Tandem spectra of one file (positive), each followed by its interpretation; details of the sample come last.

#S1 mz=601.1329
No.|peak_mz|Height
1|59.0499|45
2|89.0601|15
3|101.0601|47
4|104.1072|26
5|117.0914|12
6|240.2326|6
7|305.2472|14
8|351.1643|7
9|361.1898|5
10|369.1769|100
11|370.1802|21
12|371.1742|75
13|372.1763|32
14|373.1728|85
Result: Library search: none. No formula scored well. Low-mass fragments fit 117.0914 C6H13O2+, 104.1072 C5H14NO+, 101.0601 C5H9O2+, 89.0601 C4H9O2+, 59.0499 C3H7O+. RT 28.9 min.

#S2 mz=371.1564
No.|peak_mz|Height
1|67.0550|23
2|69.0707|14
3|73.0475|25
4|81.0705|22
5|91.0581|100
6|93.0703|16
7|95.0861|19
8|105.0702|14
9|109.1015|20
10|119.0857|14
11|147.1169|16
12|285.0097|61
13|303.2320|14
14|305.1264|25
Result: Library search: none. No formula scored well. Low-mass fragments fit 147.1169 C11H15+, 119.0857 C9H11+, 109.1015 C8H13+, 105.0702 C8H9+, 95.0861 C7H11+, 93.0703 C7H9+, 81.0705 C6H9+, 69.0707 C5H9+, 67.0550 C5H7+. RT 28.9 min.

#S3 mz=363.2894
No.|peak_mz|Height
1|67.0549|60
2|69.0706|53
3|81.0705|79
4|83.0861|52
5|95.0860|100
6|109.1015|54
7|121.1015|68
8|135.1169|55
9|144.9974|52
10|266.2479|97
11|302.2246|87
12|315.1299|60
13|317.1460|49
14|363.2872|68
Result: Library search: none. No formula scored well. Low-mass fragments fit 135.1169 C10H15+, 121.1015 C9H13+, 109.1015 C8H13+, 95.0860 C7H11+, 83.0861 C6H11+, 81.0705 C6H9+, 69.0706 C5H9+, 67.0549 C5H7+. RT 28.9 min.

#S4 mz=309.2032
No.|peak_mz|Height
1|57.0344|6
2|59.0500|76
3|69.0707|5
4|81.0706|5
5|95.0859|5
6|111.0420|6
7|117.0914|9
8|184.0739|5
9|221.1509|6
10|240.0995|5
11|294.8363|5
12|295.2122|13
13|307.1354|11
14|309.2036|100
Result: Ion C16H30NaO4+, likely [M+Na]+ of C16H30O4; structure open. RT 28.9 min.
Peak formulas, by exact mass: 57.0344 C3H5O+ | 59.0500 C3H7O+ | 69.0707 C5H9+ | 81.0706 C6H9+ | 95.0859 C7H11+ | 111.0420 C4H8NaO2+ (loss of C12H22O2) | 117.0914 C6H13O2+ (loss of C10H17NaO2) | 309.2036 C16H30NaO4+ (precursor)
Chance of each structure for C16H30O4 [M+Na]+: 3-butanoyloxydodecanoic acid, CCCCCCCCCC(CC(=O)O)OC(=O)CCC: 11% | none of these: 89%

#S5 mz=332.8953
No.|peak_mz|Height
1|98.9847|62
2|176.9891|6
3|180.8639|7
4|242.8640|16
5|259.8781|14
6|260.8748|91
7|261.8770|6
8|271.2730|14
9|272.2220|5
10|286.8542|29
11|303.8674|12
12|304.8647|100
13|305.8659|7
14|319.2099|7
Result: Reads as inorganic or metal-containing ion. RT 29.0 min.

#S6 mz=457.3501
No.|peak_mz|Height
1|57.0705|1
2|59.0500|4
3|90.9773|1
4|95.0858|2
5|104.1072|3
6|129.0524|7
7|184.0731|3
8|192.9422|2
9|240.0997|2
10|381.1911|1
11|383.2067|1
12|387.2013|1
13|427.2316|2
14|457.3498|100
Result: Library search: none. No formula scored well. Low-mass fragments fit 104.1072 C5H14NO+, 95.0858 C7H11+, 57.0705 C4H9+. RT 28.8 min.

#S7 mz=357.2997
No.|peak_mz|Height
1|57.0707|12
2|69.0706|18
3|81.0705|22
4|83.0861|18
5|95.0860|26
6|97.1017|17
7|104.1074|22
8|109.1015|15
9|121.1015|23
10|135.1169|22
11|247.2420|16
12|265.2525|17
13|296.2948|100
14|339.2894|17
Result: The ion is C21H41O4+. Likely class: Glycerolipids. RT 28.8 min.
Peak formulas, by exact mass: 57.0707 C4H9+ | 69.0706 C5H9+ | 81.0705 C6H9+ | 83.0861 C6H11+ | 95.0860 C7H11+ | 97.1017 C7H13+ | 109.1015 C8H13+ | 121.1015 C9H13+ | 135.1169 C10H15+ | 247.2420 C18H31+ (loss of C3H10O4) | 265.2525 C18H33O+ (loss of C3H8O3) | 339.2894 C21H39O3+ (loss of H2O)

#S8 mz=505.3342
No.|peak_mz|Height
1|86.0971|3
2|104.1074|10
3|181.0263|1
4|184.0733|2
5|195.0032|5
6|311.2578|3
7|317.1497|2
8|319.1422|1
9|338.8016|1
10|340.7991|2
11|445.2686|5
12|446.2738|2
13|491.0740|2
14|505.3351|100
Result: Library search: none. No formula scored well. Low-mass fragments fit 104.1074 C5H14NO+, 86.0971 C5H12N+. RT 28.9 min.

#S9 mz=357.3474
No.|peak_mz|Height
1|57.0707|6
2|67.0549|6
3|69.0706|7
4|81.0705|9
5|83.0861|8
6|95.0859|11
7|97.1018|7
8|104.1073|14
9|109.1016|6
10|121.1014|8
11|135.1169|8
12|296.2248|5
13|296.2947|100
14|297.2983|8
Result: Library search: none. Tentative formulas, best first: C21H45N2O2+ 0.59. The first would be C21H44N2O2 as [M+H]+. If C21H45N2O2+: main product ions: 296.2947 C19H38NO+, 135.1169 C10H15+, 121.1014 C9H13+, 109.1016 C8H13+, 104.1073 C5H14NO+, 97.1018 C7H13+, 95.0859 C7H11+, 83.0861 C6H11+, 81.0705 C6H9+, 69.0706 C5H9+, 67.0549 C5H7+, 57.0707 C4H9+. RT 29.0 min.

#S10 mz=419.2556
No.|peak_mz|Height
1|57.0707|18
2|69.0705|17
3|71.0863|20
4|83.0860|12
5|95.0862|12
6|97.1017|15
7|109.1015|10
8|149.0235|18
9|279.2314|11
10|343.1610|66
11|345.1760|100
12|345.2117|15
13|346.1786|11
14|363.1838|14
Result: The ion is C23H40KO4+. This ion alone may not settle the call. RT 28.8 min.

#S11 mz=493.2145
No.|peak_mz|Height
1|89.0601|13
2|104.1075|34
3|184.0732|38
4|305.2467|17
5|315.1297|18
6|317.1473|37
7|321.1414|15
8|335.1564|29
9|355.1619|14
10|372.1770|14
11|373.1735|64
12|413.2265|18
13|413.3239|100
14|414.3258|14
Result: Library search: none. No formula scored well. Low-mass fragments fit 104.1075 C5H14NO+, 89.0601 C4H9O2+. RT 28.8 min.

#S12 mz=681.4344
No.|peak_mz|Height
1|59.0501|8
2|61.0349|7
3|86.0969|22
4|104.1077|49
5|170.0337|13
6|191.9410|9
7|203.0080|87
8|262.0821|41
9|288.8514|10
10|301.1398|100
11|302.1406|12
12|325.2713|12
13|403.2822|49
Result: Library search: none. No formula scored well. Low-mass fragments fit 104.1077 C5H14NO+, 86.0969 C5H12N+. RT 28.9 min.

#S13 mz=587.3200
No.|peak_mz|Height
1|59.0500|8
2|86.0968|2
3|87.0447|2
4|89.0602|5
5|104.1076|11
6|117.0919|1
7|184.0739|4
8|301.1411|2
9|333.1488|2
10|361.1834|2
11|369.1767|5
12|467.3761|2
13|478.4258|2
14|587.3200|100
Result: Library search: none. No formula scored well. Low-mass fragments fit 117.0919 C6H13O2+, 104.1076 C5H14NO+, 89.0602 C4H9O2+, 87.0447 C4H7O2+, 86.0968 C5H12N+. RT 28.9 min.

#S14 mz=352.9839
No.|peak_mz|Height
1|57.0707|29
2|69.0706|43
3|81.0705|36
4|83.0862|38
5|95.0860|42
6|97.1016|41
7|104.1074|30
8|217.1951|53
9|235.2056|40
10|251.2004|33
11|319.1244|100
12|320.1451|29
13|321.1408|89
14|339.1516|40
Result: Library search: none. No formula scored well. Low-mass fragments fit 104.1074 C5H14NO+, 97.1016 C7H13+, 95.0860 C7H11+, 83.0862 C6H11+, 81.0705 C6H9+, 69.0706 C5H9+, 57.0707 C4H9+. RT 28.8 min.

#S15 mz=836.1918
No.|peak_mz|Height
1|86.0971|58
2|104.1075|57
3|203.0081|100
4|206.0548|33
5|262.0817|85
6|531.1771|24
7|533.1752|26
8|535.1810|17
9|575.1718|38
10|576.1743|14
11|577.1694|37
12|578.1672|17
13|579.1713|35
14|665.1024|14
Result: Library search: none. No formula scored well. Low-mass fragments fit 104.1075 C5H14NO+, 86.0971 C5H12N+. RT 28.7 min.

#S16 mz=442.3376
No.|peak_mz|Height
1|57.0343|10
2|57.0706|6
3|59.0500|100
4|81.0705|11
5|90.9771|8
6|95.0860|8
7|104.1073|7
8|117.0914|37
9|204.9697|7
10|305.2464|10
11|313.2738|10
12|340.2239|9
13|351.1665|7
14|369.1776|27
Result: [M+NH4]+ of C21H44O8; probably PPG (7), CC(O)COC(C)COC(C)COC(C)COC(C)COC(C)COC(C)CO or a near isomer. Likely class: Organooxygen compounds. RT 28.8 min.
Peak formulas, by exact mass: 57.0343 C3H5O+ | 57.0706 C4H9+ | 59.0500 C3H7O+ | 81.0705 C6H9+ | 95.0860 C7H11+ | 117.0914 C6H13O2+ | 313.2738 C19H37O3+ (loss of C2H11NO5)
Chance of each structure for C21H44O8 [M+NH4]+: PPG (7), CC(O)COC(C)COC(C)COC(C)COC(C)COC(C)COC(C)CO: 31% | CC(O)COCC(C)OCC(C)OCC(C)OCC(C)OCC(C)OCC(C)O: 6% | none of these: 63%

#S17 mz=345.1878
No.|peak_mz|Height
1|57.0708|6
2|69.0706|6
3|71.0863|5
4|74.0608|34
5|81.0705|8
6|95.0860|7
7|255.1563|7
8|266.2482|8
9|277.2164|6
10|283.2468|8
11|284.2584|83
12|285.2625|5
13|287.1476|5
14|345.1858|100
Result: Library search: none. No formula scored well. Low-mass fragments fit 95.0860 C7H11+, 81.0705 C6H9+, 74.0608 C3H8NO+, 71.0863 C5H11+, 69.0706 C5H9+. RT 29.0 min.

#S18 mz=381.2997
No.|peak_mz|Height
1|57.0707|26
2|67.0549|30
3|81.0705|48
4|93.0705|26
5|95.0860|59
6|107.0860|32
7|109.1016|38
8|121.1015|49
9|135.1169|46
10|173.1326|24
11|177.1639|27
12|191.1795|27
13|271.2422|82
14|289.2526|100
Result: Probably MG 20:3, C23H40O4, as [M+H]+. RT 29.0 min.
Peak formulas, by exact mass: 57.0707 C4H9+ | 67.0549 C5H7+ | 81.0705 C6H9+ | 93.0705 C7H9+ | 95.0860 C7H11+ | 107.0860 C8H11+ | 109.1016 C8H13+ | 121.1015 C9H13+ | 135.1169 C10H15+ | 173.1326 C13H17+ | 177.1639 C13H21+ | 191.1795 C14H23+ (loss of C9H18O4) | 271.2422 C20H31+ (loss of C3H10O4) | 289.2526 C20H33O+ (loss of C3H8O3)

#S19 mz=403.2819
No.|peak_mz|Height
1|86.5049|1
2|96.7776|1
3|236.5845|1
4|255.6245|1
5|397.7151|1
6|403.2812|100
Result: The ion is C23H40NaO4+. This ion alone may not settle the call. RT 28.8 min.

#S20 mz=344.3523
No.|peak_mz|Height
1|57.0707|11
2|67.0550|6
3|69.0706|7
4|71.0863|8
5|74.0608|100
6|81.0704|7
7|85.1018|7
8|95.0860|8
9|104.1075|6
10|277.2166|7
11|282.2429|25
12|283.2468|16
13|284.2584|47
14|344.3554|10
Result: Tentative composition C21H46NO2+. RT 28.9 min.
Peak formulas, by exact mass: 57.0707 C4H9+ | 67.0550 C5H7+ | 69.0706 C5H9+ | 71.0863 C5H11+ | 74.0608 C3H8NO+ | 81.0704 C6H9+ | 85.1018 C6H13+ | 95.0860 C7H11+ | 104.1075 C5H14NO+ | 344.3554 C21H46NO2+ (precursor)

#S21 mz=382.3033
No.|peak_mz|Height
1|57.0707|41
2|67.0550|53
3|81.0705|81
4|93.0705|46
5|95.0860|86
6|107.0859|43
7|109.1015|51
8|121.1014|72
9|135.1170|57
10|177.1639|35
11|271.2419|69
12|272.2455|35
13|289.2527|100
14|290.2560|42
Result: Tentative composition C23H41O4+. The selected precursor is its M+1 isotope peak. RT 28.8 min.

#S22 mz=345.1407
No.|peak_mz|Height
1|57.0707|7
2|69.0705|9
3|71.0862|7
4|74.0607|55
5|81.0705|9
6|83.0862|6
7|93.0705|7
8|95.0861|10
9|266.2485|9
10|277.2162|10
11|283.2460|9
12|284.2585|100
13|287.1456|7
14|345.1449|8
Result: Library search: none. No formula scored well. Low-mass fragments fit 95.0861 C7H11+, 93.0705 C7H9+, 83.0862 C6H11+, 81.0705 C6H9+, 74.0607 C3H8NO+, 71.0862 C5H11+, 69.0705 C5H9+. RT 29.0 min.

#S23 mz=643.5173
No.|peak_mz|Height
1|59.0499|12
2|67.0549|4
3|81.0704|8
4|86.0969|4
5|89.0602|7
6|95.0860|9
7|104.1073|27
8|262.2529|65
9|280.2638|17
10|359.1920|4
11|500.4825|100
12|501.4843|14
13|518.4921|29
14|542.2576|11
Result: The ion is C36H72N2O5P+. RT 28.9 min.

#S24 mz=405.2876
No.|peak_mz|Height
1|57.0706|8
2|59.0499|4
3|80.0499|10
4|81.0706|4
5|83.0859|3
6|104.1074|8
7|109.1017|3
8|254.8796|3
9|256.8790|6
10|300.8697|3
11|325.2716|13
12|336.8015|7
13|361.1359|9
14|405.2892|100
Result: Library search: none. No formula scored well. Low-mass fragments fit 109.1017 C8H13+, 104.1074 C5H14NO+, 83.0859 C6H11+, 81.0706 C6H9+, 80.0499 C5H6N+, 59.0499 C3H7O+, 57.0706 C4H9+. RT 28.9 min.

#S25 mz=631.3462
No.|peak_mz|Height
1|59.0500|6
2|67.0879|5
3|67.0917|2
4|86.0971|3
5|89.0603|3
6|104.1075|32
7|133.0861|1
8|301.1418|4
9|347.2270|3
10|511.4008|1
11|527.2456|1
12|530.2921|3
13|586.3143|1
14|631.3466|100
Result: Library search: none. No formula scored well. Low-mass fragments fit 104.1075 C5H14NO+, 89.0603 C4H9O2+, 86.0971 C5H12N+. RT 28.7 min.

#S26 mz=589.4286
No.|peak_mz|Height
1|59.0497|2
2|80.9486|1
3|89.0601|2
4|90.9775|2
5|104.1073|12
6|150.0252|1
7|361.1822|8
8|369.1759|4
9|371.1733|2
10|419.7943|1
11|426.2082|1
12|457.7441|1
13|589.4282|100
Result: Tentative composition C30H62NaO9+. A better scan would help confirm this. RT 29.0 min.

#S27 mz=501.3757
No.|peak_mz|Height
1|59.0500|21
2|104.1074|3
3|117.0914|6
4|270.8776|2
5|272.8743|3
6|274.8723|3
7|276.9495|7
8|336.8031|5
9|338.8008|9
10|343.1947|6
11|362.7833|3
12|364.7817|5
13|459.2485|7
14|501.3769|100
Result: Tentative composition C26H54NaO7+. This ion alone may not settle the call. RT 29.0 min.

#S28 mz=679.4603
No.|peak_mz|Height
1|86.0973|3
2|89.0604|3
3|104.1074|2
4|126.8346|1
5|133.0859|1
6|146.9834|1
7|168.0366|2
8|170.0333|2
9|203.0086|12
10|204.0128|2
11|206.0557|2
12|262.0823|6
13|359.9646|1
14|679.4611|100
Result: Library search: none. No formula scored well. Low-mass fragments fit 104.1074 C5H14NO+, 89.0604 C4H9O2+, 86.0973 C5H12N+. RT 29.0 min.

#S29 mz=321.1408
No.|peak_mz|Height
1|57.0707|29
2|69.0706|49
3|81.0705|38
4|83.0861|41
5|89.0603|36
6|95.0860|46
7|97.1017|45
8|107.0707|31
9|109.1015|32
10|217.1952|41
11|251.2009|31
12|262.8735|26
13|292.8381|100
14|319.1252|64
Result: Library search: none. No formula scored well. Low-mass fragments fit 109.1015 C8H13+, 107.0707 C4H11O3+, 97.1017 C7H13+, 95.0860 C7H11+, 89.0603 C4H9O2+, 83.0861 C6H11+, 81.0705 C6H9+, 69.0706 C5H9+, 57.0707 C4H9+. RT 28.9 min.

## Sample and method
Sample origin: Bathymodiolus puteoserpentis
Mass spectrometer: Q Exactive
Preparation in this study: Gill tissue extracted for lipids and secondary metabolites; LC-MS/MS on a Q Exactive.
Material: gill tissue
Data set: Bathymodiolus comp
